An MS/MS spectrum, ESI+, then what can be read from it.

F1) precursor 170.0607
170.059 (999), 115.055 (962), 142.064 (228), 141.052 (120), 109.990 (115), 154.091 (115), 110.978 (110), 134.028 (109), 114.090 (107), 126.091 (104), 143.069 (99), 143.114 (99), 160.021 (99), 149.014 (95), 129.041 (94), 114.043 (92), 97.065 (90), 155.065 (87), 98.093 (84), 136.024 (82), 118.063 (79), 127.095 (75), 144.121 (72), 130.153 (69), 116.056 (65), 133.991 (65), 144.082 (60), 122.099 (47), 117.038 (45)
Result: Mass differences fit CO to 142.064. C11H8NO+; most likely C11H7NO as [M+H]+. No structure assigned. Estimated probability 0.88. It comes off at 65 s.

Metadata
Sample origin: Streptococcus pneumoniae
Acquired on: maXis
Material: biofilm extract
Project: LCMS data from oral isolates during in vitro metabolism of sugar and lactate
Keywords: oral bacteria
